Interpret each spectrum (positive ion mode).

Scan(Spectrum="F1", Precursor=235.1329, PrecursorCharge="1+", peaks=[(57.0703,83,"C4H9+ (loss of C10H10O3)"),(59.0497,208,"C3H7O+ (loss of C11H12O2)"),(64.0563,53),(81.0703,84,"C6H9+ (loss of C8H10O3)"),(85.0287,63,"C4H5O2+ (loss of C10H14O)"),(87.0444,198,"C4H7O2+ (loss of C10H12O)"),(99.0442,222,"C5H7O2+ (loss of C9H12O)"),(121.1011,52,"C9H13+ (loss of C5H6O3)"),(133.0650,999,"C9H9O+ (loss of C5H10O2)"),(217.1952,192)])
Annotation: C14H19O3+; most likely C14H18O3 as [M+H]+. No structure assigned. Observed at 6.4 min.

Scan(Spectrum="F2", Precursor=542.4252, PrecursorCharge="1+", peaks=[(69.0704,346,"C5H9+"),(85.0287,306,"C4H5O2+"),(89.0598,969,"C4H9O2+"),(95.0492,246,"C6H7O+"),(97.1013,233,"C7H13+"),(99.0440,447,"C5H7O2+"),(111.1172,217,"C8H15+"),(133.0861,696,"C6H13O3+"),(141.0547,491,"C7H9O3+"),(155.0703,999,"C8H11O3+")])
Annotation: Tentative composition C27H60NO9+. Observed at 5.3 min.

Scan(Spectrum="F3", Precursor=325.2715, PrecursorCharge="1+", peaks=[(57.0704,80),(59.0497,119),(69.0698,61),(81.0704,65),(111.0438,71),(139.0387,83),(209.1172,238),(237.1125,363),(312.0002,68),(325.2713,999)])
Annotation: Low-mass fragments fit 81.0704 C6H9+, 69.0698 C5H9+, 59.0497 C3H7O+, 57.0704 C4H9+. No confident formula. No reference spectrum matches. Observed at 6.0 min.

Scan(Spectrum="F4", Precursor=374.3264, PrecursorCharge="1+", peaks=[(59.0497,59,"C3H7O+"),(81.0337,53,"C5H5O+"),(99.0442,63,"C5H7O2+"),(109.0287,75,"C6H5O2+"),(185.0814,63),(255.2318,999,"C16H31O2+ (loss of C5H13NO2)"),(256.2356,111),(374.3274,210,"C21H44NO4+ (precursor)")])
Annotation: Tentatively bis(2-hydroxyethyl)-methyl-(2-tetradecanoyloxyethyl)azanium, CCCCCCCCCCCCCC(=O)OCC[N+](C)(CCO)CCO or a related isomer (C21H44NO4, [M]+). Observed at 6.0 min.
Candidates for C21H44NO4 [M]+, with the chance of each: bis(2-hydroxyethyl)-methyl-(2-tetradecanoyloxyethyl)azanium, CCCCCCCCCCCCCC(=O)OCC[N+](C)(CCO)CCO: 0.57; none of these: 0.43

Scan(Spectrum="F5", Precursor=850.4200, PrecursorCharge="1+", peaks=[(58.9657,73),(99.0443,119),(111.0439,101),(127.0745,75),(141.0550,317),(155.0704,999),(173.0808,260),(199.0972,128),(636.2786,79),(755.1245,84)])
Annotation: Low-mass fragments fit 155.0704 C8H11O3+, 141.0550 C7H9O3+, 111.0439 C6H7O2+, 99.0443 C5H7O2+. No confident formula. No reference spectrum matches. Observed at 5.4 min.

Scan(Spectrum="F6", Precursor=435.3680, PrecursorCharge="1+", peaks=[(57.0704,270,"C4H9+"),(71.0860,246,"C5H11+"),(85.1013,226,"C6H13+"),(89.0599,999),(133.0861,444),(239.1494,50,"C10H23O6+ (loss of C14H28)"),(326.0135,42)])
Annotation: Tentatively CCCCCCCCCCCCCCOCCOCCOCCOCCOCCO or a related isomer (C24H50O6, [M+H]+). Class: Organooxygen compounds. Observed at 7.9 min.
Candidates for C24H50O6 [M+H]+, with the chance of each: CCCCCCCCCCCCCCOCCOCCOCCOCCOCCO: 0.52; none of these: 0.48

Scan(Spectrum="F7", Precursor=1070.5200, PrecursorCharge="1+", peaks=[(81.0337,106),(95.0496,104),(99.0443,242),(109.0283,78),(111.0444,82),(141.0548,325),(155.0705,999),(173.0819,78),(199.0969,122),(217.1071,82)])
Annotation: Low-mass fragments fit 155.0705 C8H11O3+, 141.0548 C7H9O3+, 111.0444 C6H7O2+, 109.0283 C6H5O2+, 99.0443 C5H7O2+, 95.0496 C6H7O+, 81.0337 C5H5O+. No confident formula. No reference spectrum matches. Observed at 5.1 min.

Scan(Spectrum="F8", Precursor=109.0300, PrecursorCharge="1+", peaks=[(53.0392,192,"C4H5+ (loss of C2O2)"),(55.0184,100,"C3H3O+ (loss of C3H2O)"),(77.9990,129),(81.0338,985,"C5H5O+ (loss of CO)"),(86.0066,113),(87.0042,999),(96.0094,96),(109.0285,597,"C6H5O2+ (precursor)")])
Annotation: C6H5O2+; most likely C6H4O2 as [M+H]+. No structure assigned. Observed at 6.4 min.
Candidates for C6H4O2 [M+H]+, with the chance of each: 1,4-benzoquinone, O=C1C=CC(=O)C=C1: 0.34; 1,2-Benzoquinone, O=C1C=CC=CC1=O: 0.07; 7-oxabicyclo[2.2.1]hepta-3,5-dien-2-one, O=C1C=C2C=CC1O2: 0.04; none of these: 0.55

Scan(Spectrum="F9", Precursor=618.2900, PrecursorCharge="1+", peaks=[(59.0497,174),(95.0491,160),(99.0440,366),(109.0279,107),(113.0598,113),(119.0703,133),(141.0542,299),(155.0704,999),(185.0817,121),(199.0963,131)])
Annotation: Low-mass fragments fit 155.0704 C8H11O3+, 119.0703 C5H11O3+, 113.0598 C6H9O2+, 99.0440 C5H7O2+, 95.0491 C6H7O+, 59.0497 C3H7O+. No confident formula. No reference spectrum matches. Observed at 5.1 min.

Scan(Spectrum="F10", Precursor=465.3792, PrecursorCharge="1+", peaks=[(57.0704,101,"C4H9+"),(71.0859,96,"C5H11+"),(85.1011,65,"C6H13+"),(89.0599,999),(98.1281,52),(133.0861,385),(147.0811,51,"C10H11O+"),(164.8130,58),(240.1097,59),(319.3895,55)])
Annotation: C25H53O7+; most likely C25H52O7 as [M+H]+. No structure assigned. Observed at 7.5 min.
Candidates for C25H52O7 [M+H]+, with the chance of each: CCCCCCCCCCCCCOCCOCCOCCOCCOCCOCCO: 0.34; CCCCCCCCCCCCOCC(C)OCCOCCOCCOCCOCCO (in silico): 0.03; CCCCCCCCCCCCOCCCOCCOCCOCCOCCOCCO (in silico): 0.03; none of these: 0.60

Scan(Spectrum="F11", Precursor=375.1648, PrecursorCharge="1+", peaks=[(59.0496,235,"C3H7O+"),(81.0337,209,"C5H5O+"),(87.0443,194,"C4H7O2+"),(99.0443,263,"C5H7O2+"),(109.0285,254,"C6H5O2+"),(111.0443,99,"C6H7O2+"),(141.0547,155,"C7H9O3+"),(185.0813,377,"C9H13O4+ (loss of C8H14O5)"),(255.2322,999),(256.2363,359)])
Annotation: Tentative composition C17H27O9+. Observed at 6.0 min.

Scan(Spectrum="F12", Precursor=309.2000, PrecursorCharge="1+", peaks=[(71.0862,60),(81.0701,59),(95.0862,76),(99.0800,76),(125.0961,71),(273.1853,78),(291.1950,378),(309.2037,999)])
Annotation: Low-mass fragments fit 125.0961 C8H13O+, 95.0862 C7H11+, 81.0701 C6H9+, 71.0862 C5H11+. No confident formula. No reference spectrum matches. Observed at 5.1 min.

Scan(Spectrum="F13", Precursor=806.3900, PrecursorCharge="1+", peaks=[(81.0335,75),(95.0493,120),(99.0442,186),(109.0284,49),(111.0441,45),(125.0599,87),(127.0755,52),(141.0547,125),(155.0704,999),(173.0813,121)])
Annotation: Low-mass fragments fit 173.0813 C8H13O4+, 155.0704 C8H11O3+, 141.0547 C7H9O3+, 127.0755 C7H11O2+, 125.0599 C7H9O2+, 99.0442 C5H7O2+, 95.0493 C6H7O+, 81.0335 C5H5O+. No confident formula. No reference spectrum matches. Observed at 5.6 min.

Scan(Spectrum="F14", Precursor=732.5500, PrecursorCharge="1+", peaks=[(59.0496,999,"C3H7O+"),(85.0286,68,"C4H5O2+"),(95.0492,84,"C6H7O+"),(99.0447,76,"C5H7O2+"),(111.0435,69,"C6H7O2+"),(117.0913,374,"C6H13O2+"),(141.0547,80,"C7H9O3+"),(155.0699,456,"C8H11O3+"),(272.9019,71),(556.7822,81)])
Annotation: Tentatively PPG (12), CC(O)COC(C)COC(C)COC(C)COC(C)COC(C)COC(C)COC(C)COC(C)COC(C)COC(C)COC(C)CO (C36H74O13, [M+NH4]+). Observed at 5.9 min.
Candidates for C36H74O13 [M+NH4]+, with the chance of each: PPG (12), CC(O)COC(C)COC(C)COC(C)COC(C)COC(C)COC(C)COC(C)COC(C)COC(C)COC(C)COC(C)CO: 0.51; none of these: 0.49

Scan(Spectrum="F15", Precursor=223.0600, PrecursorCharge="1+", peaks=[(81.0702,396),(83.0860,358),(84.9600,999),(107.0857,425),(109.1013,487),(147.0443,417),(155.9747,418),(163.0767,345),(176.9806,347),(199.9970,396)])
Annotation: Low-mass fragments fit 83.0860 C6H11+, 81.0702 C6H9+. No confident formula. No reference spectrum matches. Observed at 5.9 min.

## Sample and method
Species: Homo sapiens
Instrument: Q Exactive
Run details: extract: 80% methanol; time: waking; material: saliva
Dataset: SEED - Saliva Dataset
